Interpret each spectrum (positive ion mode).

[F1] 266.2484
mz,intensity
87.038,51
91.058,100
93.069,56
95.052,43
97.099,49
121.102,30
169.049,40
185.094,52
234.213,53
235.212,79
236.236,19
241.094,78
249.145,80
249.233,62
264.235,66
Fragments with one fitting formula: 121.102 C9H13+, 93.069 C7H9+. RT 276 s.

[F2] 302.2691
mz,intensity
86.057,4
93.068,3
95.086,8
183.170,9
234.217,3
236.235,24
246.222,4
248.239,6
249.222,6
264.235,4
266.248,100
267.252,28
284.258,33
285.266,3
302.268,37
A weak lead: SPB 17:1;O3, C17H35NO3, [M+H]+. RT 276 s.
Assigned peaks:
- 95.086 = C7H11+
- 249.222 = C17H29O+ loss of 2 H2O + NH3
- 266.248 = C17H32NO+ loss of 2 H2O
- 284.258 = C17H34NO2+ loss of H2O
- 302.268 = C17H36NO3+ precursor

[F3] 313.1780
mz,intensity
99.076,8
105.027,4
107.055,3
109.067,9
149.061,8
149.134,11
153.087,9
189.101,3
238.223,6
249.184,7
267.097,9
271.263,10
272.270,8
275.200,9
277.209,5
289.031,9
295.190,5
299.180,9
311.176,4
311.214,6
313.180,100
Ion formula probably C20H25O3+. This scan alone may not settle the call. RT 285 s.

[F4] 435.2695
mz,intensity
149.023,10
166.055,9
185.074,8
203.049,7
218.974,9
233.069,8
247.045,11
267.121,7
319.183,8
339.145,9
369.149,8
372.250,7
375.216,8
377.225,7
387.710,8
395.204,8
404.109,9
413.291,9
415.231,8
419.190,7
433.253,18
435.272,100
Ion formula probably C25H39O6+. This scan alone may not settle the call. RT 282 s.

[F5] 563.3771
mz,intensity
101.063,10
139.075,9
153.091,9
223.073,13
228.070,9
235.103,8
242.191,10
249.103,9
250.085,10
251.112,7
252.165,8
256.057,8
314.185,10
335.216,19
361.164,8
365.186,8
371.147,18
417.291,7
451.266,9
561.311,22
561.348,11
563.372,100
Ion formula probably C27H56NaO10+. Another ion of the same compound would help confirm this. RT 285 s.

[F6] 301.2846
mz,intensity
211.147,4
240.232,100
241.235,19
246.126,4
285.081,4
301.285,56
C17H37N2O2+; most likely C17H36N2O2 as [M+H]+. No structure assigned. This scan alone may not settle the call. RT 285 s.
Possible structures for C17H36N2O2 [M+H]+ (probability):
- lauramidopropyl dimethylamine oxide, CCCCCCCCCCCC(=O)NCCC[N+](C)(C)[O-] 45%
- other 55%
Assigned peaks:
- 240.232 = C15H30NO+ loss of C2H7NO
- 301.285 = C17H37N2O2+ precursor

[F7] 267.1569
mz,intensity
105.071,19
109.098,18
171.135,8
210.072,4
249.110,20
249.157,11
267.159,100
The ion is C15H23O4+. This scan alone may not settle the call. RT 282 s.

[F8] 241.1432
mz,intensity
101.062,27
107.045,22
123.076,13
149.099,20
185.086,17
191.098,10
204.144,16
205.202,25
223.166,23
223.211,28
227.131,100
Ion formula probably C13H21O4+. This scan alone may not settle the call. Much of the strong signal is not assigned to this ion. RT 274 s.

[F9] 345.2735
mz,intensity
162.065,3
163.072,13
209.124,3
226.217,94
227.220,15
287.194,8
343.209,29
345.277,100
Tentatively CCCCCCCCCCCC(=O)NCCN(CCO)CC(=O)O or a related isomer (C18H36N2O4, [M+H]+). This scan alone may not settle the call. RT 274 s.
Possible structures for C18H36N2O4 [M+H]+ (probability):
- CCCCCCCCCCCC(=O)NCCN(CCO)CC(=O)O 62%
- other 38%
Assigned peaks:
- 163.072 = C5H11N2O4+ loss of C13H26
- 226.217 = C14H28NO+ loss of C4H9NO3
- 287.194 = C14H27N2O4+ loss of C4H10
- 345.277 = C18H37N2O4+ precursor

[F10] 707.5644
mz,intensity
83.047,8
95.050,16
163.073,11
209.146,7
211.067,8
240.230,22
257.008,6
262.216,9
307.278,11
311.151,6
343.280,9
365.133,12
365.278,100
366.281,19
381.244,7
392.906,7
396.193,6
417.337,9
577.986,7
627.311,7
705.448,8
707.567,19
The ion is C38H76N4NaO6+. This scan alone may not settle the call. RT 279 s.
Assigned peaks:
- 83.047 = C3H8NaO+
- 95.050 = C6H7O+
- 163.073 = C8H12NaO2+
- 211.067 = C4H11N4O6+
- 707.567 = C38H76N4NaO6+ precursor

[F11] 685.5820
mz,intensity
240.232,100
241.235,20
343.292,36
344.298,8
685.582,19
[2M+H]+ of C19H38N2O3; probably Lauramidopropyl betaine, CCCCCCCCCCCC(=O)NCCC[N+](C)(C)CC(=O)[O-] or a near isomer. Another ion of the same compound would help confirm this. RT 279 s.
Assigned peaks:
- 240.232 = C15H30NO+
- 685.582 = C38H77N4O6+ precursor

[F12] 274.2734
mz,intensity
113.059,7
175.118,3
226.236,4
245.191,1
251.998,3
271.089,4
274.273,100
Ion formula probably C16H36NO2+. RT 284 s.

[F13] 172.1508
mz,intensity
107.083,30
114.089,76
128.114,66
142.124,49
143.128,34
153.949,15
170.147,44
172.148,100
Unassigned. RT 278 s.

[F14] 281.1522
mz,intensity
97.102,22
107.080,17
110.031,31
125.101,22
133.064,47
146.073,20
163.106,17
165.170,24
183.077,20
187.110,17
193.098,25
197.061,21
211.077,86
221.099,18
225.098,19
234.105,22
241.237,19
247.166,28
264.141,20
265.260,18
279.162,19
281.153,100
Ion formula probably C19H21O2+. Much of the strong signal is not assigned to this ion. RT 275 s.

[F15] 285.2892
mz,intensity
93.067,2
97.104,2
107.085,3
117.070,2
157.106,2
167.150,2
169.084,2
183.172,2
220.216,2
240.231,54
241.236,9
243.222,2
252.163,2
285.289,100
C17H37N2O+; most likely C17H36N2O as [M+H]+. No structure assigned. RT 286 s.
Possible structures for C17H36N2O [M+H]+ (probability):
- N-[3-(Dimethylamino)propyl]dodecanamide, CCCCCCCCCCCC(=O)NCCCN(C)C 18%
- N-[2-(dimethylamino)ethyl]tridecanamide, CCCCCCCCCCCCC(=O)NCCN(C)C 8%
- N-[3-(ethylamino)propyl]dodecanamide, CCCCCCCCCCCC(=O)NCCCNCC 4%
- other 70%
Assigned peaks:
- 107.085 = C8H11+ loss of C9H26N2O
- 240.231 = C15H30NO+ loss of C2H7N
- 285.289 = C17H37N2O+ precursor

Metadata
Source: Homo sapiens
Instrument: maXis
Preparation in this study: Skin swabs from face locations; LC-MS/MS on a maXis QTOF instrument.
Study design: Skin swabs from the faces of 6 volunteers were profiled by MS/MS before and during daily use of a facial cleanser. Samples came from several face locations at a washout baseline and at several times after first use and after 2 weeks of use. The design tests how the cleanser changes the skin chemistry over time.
Time: day 1, 8 hours after first use
Treatment: Colgate facial cleanser
Material: facial skin swab
Dataset: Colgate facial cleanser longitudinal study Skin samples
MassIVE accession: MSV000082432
